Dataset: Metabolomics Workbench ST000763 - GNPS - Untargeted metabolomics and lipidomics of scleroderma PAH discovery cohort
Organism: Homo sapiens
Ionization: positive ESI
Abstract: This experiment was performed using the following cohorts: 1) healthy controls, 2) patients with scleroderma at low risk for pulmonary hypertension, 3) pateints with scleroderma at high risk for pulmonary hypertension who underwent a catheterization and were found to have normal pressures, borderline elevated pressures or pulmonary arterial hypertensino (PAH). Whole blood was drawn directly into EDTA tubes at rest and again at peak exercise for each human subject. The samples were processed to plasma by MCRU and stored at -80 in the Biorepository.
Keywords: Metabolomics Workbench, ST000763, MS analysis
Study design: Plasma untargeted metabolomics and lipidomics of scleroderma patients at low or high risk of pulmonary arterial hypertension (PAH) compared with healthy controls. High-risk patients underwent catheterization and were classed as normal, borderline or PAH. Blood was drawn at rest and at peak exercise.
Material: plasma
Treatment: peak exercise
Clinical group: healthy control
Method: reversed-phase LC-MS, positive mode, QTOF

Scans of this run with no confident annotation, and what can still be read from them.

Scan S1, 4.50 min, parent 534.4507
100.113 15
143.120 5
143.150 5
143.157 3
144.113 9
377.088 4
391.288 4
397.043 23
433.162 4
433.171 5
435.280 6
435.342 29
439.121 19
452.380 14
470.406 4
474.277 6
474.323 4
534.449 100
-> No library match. No formula scored well. Fragments with one fitting formula: 144.113 C6H14N3O+, 100.113 C6H14N+.

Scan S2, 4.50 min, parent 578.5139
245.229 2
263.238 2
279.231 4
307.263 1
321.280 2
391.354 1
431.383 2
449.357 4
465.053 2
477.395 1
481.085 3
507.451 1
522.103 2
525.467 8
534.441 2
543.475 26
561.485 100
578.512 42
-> The ion is C36H68NO4+. A better scan would help confirm this.

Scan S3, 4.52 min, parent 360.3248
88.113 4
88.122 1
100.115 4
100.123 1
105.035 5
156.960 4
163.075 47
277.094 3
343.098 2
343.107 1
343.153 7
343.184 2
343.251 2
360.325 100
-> Tentative composition C22H43NNaO+. Another ion of the same compound would help confirm this.

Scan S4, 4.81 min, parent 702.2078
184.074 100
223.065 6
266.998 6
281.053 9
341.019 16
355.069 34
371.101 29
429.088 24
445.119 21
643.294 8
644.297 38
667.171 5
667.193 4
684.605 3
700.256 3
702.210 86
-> Reads as siloxane background ion. (p = 0.95)

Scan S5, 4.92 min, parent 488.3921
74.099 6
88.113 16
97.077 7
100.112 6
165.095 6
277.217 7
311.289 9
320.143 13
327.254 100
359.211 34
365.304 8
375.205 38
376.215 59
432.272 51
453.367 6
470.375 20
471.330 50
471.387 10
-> The ion is C27H54NO6+. A better scan would help confirm this.

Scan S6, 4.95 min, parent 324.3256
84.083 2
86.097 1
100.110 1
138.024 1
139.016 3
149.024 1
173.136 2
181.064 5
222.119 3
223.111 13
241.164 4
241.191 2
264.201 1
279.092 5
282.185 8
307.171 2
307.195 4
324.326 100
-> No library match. No formula scored well. Fragments with one fitting formula: 86.097 C5H12N+.

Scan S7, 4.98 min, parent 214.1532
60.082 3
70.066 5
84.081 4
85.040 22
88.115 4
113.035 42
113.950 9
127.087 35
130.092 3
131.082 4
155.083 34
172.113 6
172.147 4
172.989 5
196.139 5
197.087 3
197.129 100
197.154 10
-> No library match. No formula scored well.

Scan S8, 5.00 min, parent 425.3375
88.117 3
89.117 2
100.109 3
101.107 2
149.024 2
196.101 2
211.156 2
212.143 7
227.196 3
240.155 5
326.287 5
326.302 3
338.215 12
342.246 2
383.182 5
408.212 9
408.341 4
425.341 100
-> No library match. No formula scored well. Fragments with one fitting formula: 101.107 C5H13N2+.

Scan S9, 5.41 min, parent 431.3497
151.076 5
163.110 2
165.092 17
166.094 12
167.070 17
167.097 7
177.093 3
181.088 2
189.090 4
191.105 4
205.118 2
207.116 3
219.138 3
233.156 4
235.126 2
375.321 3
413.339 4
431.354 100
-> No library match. Ranked ion formulas (unconfirmed): C23H47N2O5+ 0.11. Losses from the precursor: H2O to 413.339.

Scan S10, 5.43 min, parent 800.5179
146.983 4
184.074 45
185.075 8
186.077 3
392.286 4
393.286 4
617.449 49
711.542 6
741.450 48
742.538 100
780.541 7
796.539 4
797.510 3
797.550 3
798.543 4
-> Tentative composition C44H76NNaO8P+. Likely class: Glycerophospholipids. (p = 0.77)

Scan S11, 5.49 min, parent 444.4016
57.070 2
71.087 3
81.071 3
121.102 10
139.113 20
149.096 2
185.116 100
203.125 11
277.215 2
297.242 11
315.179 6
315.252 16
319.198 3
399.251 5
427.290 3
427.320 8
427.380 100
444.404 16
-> Tentative composition C26H54NO4+. Another ion of the same compound would help confirm this. (p = 0.59)

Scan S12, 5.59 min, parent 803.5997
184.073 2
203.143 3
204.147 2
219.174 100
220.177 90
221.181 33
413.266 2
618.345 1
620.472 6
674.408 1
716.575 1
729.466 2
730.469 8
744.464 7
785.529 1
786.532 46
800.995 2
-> Tentatively the lipid SM 42:7;O2 (C47H83N2O6P, [M+H]+). Another ion of the same compound would help confirm this. (p = 0.57)

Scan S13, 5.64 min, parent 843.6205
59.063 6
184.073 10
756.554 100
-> Probably PC 38:4;O, C46H84NO9P, as [M+NH4]+. Another ion of the same compound would help confirm this. (p = 0.71)

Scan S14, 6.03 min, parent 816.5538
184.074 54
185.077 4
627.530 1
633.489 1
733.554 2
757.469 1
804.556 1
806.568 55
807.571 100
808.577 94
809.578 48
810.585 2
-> Tentative composition C45H80NNaO8P+. A better scan would help confirm this. Some main peaks are unassigned, so the spectrum may be mixed.

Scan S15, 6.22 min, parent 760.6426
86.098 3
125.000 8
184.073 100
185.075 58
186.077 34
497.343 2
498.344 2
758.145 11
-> The ion is C43H88N2O6P+. The selected precursor is its M+1 isotope peak.

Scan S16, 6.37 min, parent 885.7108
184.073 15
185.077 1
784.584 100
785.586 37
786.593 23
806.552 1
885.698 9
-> Probably PC 42:3, C50H94NO8P, as [M+NH4]+. (p = 0.84)

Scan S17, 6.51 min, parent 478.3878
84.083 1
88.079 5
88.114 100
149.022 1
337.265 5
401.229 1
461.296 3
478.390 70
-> Tentative composition C29H52NO4+. A better scan would help confirm this. Some main peaks are unassigned, so the spectrum may be mixed.

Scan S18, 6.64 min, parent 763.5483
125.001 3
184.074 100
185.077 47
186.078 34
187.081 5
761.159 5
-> Tentative composition C44H77NO7P+. The selected precursor is its M+1 isotope peak. (p = 0.61)

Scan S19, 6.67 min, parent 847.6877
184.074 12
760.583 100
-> Probably PC 39:1, C47H92NO8P, as [M+NH4]+. (p = 0.86)

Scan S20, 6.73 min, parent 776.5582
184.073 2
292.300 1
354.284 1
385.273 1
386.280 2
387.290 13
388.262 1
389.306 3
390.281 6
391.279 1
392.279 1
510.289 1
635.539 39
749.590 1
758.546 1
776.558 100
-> The ion is C45H79NO7P+.

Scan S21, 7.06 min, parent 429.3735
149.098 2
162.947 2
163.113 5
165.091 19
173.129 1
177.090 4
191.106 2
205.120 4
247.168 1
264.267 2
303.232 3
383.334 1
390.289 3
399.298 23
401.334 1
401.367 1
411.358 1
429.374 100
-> The ion is C29H49O2+. A better scan would help confirm this.

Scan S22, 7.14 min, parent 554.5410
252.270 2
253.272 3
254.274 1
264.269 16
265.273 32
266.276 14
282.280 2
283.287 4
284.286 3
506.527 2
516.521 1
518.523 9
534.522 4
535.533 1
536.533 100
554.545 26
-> Tentative composition C35H70NO3+. The selected precursor is its M+2 isotope peak.

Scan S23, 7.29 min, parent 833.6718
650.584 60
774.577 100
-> Tentative composition C46H94N2O8P+.

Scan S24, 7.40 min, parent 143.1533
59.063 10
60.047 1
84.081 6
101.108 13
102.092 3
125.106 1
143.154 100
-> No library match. No formula scored well. Fragments with one fitting formula: 84.081 C5H10N+. Often a marker: 84.081 (lysine or pipecolate immonium); isomers are possible.

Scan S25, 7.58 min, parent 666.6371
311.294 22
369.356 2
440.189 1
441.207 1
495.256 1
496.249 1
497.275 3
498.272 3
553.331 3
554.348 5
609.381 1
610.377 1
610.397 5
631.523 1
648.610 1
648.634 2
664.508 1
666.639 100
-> Tentative composition C42H84NO4+. (p = 0.66).
Candidates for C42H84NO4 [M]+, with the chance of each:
  dimethylbis[2-(octadecanoyloxy)ethyl]azanium, CCCCCCCCCCCCCCCCCC(=O)OCC[N+](C)(C)CCOC(=O)CCCCCCCCCCCCCCCCC 36%
  other 64%
